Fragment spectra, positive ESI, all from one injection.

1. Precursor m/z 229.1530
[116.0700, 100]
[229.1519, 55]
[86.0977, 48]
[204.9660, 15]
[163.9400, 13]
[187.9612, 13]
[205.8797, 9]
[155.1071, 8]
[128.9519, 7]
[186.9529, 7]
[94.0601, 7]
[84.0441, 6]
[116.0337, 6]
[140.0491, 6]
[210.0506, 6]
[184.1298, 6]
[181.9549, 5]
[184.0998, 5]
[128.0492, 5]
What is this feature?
By mass alone: 116.0700 C5H10NO2+, 116.0337 C4H6NO3+, 84.0441 C4H6NO+. Retention 2.1 min.

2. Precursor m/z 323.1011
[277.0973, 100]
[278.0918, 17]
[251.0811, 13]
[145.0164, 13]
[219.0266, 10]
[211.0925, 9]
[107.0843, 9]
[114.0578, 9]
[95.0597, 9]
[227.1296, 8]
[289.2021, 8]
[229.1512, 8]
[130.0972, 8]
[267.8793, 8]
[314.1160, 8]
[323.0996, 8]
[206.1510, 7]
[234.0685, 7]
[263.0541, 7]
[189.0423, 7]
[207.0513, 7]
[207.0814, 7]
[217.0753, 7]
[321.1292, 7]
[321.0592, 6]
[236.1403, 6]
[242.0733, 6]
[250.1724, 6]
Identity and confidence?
Tentative composition C18H15N2O4+. A better scan would help confirm this. Confidence 0.74. Retention 2.2 min.
Annotated peaks: 323.0996 precursor | 277.0973 C17H13N2O2+ | 251.0811 C15H11N2O2+ | 217.0753 C15H9N2+ | 95.0597 C5H7N2+

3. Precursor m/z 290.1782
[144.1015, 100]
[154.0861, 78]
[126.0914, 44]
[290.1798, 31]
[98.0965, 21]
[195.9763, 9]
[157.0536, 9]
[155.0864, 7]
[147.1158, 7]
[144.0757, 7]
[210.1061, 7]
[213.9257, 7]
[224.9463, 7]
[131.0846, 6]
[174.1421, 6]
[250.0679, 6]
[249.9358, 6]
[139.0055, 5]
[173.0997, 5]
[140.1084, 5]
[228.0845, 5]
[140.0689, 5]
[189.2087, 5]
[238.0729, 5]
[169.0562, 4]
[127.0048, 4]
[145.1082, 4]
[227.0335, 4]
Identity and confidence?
Tentative formulas, best first: C14H28NO3S+ (score 0.66, explains 56%). Top candidate: [M+H]+ of C14H27NO3S. If C14H28NO3S+: fragment formulas: 173.0997 C9H17OS+, 154.0861 C8H12NO2+, 147.1158 C11H15+, 144.1015 C7H14NO2+, 131.0846 C10H11+, 126.0914 C7H12NO+, 98.0965 C6H12N+. Retention 2.0 min.

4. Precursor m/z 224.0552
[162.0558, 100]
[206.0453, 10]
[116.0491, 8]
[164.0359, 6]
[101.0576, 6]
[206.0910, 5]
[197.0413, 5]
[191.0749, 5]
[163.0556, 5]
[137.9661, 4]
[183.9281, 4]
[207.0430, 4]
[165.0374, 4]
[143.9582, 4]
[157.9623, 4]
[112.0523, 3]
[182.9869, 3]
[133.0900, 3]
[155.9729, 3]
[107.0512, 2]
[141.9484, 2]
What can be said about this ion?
Composition C10H10NO5+; not identified further. A better scan would help confirm this. Retention 0.8 min.

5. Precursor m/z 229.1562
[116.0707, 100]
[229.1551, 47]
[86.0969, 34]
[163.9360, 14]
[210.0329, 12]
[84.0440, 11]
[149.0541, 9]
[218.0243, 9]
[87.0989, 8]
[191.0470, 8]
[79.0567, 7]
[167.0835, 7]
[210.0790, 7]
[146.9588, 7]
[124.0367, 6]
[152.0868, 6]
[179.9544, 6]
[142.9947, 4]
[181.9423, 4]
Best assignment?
C11H21N2O3+; most likely C11H20N2O3 as [M+H]+. No structure assigned. A better scan would help confirm this. Confidence 0.87. Retention 2.1 min.
Structure candidates for C11H20N2O3 [M+H]+, most likely first: Leucylproline, CC(C)CC(N)C(=O)N1CCCC1C(=O)O (0.29) | H-Ile-Pro-OH, CCC(C)C(N)C(=O)N1CCCC1C(=O)O (0.12) | something else (0.59)
Annotated peaks: 229.1551 precursor | 116.0707 C5H10NO2+ | 86.0969 C5H12N+ | 84.0440 C4H6NO+

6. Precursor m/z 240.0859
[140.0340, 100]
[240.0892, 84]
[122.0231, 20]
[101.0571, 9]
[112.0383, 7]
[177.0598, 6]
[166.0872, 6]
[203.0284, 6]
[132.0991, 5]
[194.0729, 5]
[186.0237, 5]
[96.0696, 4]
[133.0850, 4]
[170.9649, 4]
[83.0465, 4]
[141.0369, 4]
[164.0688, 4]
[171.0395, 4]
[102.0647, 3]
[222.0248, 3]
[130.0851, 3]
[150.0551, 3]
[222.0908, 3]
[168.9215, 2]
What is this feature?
Tentative formulas, best first: C11H14NO5+ (score 0.56, explains 39%). Top candidate: [M+H]+ of C11H13NO5. If C11H14NO5+: fragments: 140.0340 C6H6NO3+, 122.0231 C6H4NO2+, 112.0383 C5H6NO2+. Retention 0.6 min.

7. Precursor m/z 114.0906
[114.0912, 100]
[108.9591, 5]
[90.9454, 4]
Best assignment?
Tentative composition C6H12NO+. A better scan would help confirm this. Retention 2.0 min.

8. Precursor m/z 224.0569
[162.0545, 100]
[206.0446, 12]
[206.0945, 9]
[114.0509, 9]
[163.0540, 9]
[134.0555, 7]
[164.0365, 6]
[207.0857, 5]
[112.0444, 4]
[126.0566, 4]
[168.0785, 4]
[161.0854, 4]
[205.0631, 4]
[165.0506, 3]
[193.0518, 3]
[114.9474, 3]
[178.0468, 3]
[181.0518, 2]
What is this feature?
C10H10NO5+; most likely C10H9NO5 as [M+H]+. No structure assigned. A better scan would help confirm this. Confidence 0.88. Retention 0.8 min.
Structure candidates for C10H9NO5 [M+H]+, most likely first: 2,3-dihydro-3,5-dihydroxy-2-oxo-3-indoleacetic acid, O=C(O)CC1(O)C(=O)Nc2ccc(O)cc21 (0.38) | 4,6-dihydroxy-2-oxo-1,3-dihydroquinoline-4-carboxylic acid, O=C1CC(O)(C(=O)O)c2cc(O)ccc2N1 (0.04) | something else (0.58)
Annotated peaks: 206.0446 C10H8NO4+ | 162.0545 C9H8NO2+

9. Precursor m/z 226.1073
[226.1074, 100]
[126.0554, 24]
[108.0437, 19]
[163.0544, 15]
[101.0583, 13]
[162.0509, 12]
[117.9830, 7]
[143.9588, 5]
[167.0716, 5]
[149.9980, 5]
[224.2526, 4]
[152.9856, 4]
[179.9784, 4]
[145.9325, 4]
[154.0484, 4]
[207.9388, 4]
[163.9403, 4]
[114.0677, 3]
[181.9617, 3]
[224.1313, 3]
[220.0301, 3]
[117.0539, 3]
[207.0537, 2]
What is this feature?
Tentative composition C11H16NO4+. Retention 0.7 min.

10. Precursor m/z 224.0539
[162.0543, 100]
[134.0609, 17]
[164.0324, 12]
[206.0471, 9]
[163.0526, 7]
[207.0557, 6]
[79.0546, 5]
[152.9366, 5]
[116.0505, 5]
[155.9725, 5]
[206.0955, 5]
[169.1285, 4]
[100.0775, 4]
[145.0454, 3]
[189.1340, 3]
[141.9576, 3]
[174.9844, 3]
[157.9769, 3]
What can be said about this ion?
C10H10NO5+; most likely C10H9NO5 as [M+H]+. No structure assigned. A better scan would help confirm this. Confidence 0.85. Retention 0.8 min.
Structure candidates for C10H9NO5 [M+H]+, most likely first: 2,3-dihydro-3,5-dihydroxy-2-oxo-3-indoleacetic acid, O=C(O)CC1(O)C(=O)Nc2ccc(O)cc21 (0.29) | 3-(2-carboxyethanimidoyl)-2-hydroxybenzoic acid, N=C(CC(=O)O)c1cccc(C(=O)O)c1O (0.03) | something else (0.68)
Annotated peaks: 162.0543 C9H8NO2+ | 79.0546 C6H7+

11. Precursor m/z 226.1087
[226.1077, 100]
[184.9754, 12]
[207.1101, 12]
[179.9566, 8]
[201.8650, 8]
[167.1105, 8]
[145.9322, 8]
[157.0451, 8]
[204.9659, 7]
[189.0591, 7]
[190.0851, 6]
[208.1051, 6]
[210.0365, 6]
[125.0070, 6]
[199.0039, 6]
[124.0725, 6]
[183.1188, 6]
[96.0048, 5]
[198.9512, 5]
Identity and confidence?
Tentative composition C11H16NO4+. A better scan would help confirm this. Retention 2.0 min.

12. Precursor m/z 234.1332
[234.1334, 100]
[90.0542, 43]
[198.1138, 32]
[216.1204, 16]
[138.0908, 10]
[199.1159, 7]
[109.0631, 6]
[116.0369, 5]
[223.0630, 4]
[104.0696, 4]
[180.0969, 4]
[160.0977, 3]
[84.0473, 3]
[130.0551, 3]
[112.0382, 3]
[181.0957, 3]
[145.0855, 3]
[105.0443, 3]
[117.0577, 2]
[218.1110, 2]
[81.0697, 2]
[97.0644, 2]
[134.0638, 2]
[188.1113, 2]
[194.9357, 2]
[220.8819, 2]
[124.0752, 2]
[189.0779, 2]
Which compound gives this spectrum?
Composition C10H20NO5+; not identified further. A better scan would help confirm this. Retention 2.2 min.

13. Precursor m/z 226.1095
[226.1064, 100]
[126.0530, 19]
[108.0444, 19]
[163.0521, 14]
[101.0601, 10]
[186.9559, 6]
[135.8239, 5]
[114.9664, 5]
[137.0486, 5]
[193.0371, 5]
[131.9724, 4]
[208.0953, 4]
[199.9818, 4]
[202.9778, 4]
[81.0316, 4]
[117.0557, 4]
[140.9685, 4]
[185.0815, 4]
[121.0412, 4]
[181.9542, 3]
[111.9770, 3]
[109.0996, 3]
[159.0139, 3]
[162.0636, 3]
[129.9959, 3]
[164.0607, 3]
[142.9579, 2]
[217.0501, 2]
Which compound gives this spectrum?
By mass alone: 101.0601 C5H9O2+. Retention 0.7 min.

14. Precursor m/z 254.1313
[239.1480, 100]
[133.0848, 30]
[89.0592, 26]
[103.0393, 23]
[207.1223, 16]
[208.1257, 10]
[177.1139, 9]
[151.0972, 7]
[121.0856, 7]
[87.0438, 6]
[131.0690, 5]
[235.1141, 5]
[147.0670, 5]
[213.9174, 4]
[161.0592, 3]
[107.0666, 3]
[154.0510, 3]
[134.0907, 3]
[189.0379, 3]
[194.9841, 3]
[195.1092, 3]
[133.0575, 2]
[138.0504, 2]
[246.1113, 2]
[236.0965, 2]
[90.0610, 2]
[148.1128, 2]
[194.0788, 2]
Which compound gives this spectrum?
Unassigned. Retention 2.2 min.

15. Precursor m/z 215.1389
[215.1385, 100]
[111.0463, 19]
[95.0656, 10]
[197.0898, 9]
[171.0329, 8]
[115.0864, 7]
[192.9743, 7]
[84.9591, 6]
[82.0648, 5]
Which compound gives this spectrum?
Tentative composition C10H19N2O3+. A better scan would help confirm this. Retention 0.6 min.

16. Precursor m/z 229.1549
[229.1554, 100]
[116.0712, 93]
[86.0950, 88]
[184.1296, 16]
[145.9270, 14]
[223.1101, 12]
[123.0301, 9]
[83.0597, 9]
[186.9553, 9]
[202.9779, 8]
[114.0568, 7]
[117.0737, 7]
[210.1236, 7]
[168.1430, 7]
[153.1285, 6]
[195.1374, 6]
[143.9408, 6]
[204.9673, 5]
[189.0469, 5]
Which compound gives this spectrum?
Composition C11H21N2O3+; not identified further. A better scan would help confirm this. Retention 2.1 min.

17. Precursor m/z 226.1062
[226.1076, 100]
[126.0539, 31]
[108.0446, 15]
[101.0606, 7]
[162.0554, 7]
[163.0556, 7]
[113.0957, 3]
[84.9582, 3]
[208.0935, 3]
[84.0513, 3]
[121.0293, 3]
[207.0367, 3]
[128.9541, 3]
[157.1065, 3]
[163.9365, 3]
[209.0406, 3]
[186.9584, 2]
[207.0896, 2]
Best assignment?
Tentative composition C11H16NO4+. A better scan would help confirm this. Confidence 0.76. Retention 0.7 min.
Annotated peaks: 226.1076 precursor | 162.0554 C9H8NO2+ | 126.0539 C6H8NO2+ | 113.0957 C7H13O+ | 108.0446 C6H6NO+

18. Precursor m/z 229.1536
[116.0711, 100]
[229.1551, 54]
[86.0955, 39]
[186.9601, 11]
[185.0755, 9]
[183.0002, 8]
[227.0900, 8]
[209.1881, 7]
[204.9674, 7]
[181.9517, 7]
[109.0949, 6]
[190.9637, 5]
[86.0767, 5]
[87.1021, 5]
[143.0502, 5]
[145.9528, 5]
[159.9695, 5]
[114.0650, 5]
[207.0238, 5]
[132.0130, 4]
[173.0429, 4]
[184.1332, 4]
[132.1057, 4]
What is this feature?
Tentative composition C11H21N2O3+. Confidence 0.79. Retention 2.1 min.
Structure candidates for C11H20N2O3 [M+H]+, most likely first: Leucylproline, CC(C)CC(N)C(=O)N1CCCC1C(=O)O (0.10) | H-Ile-Pro-OH, CCC(C)C(N)C(=O)N1CCCC1C(=O)O (0.05) | something else (0.85)
Annotated peaks: 229.1551 precursor | 184.1332 C10H18NO2+ | 116.0711 C5H10NO2+ | 86.0955 C5H12N+

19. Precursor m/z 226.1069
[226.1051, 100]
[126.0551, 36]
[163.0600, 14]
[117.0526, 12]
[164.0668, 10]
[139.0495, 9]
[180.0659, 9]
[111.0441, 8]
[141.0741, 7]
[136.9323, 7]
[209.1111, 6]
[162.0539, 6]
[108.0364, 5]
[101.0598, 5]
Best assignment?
Mass differences fit C2H6O to 180.0659. By mass alone: 126.0551 C6H8NO2+, 111.0441 C6H7O2+, 101.0598 C5H9O2+. Retention 0.7 min.

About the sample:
Organism or sample type: Homo sapiens
Mass spectrometer: maXis impact HD
Extract: 90% ethanol-water
Method: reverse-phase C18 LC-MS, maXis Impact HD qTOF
Material: stool (fecal swab)
Study: American Gut Phase 1 - Metabolomics
Keywords: human, stool, fecal, metabolome
Accession: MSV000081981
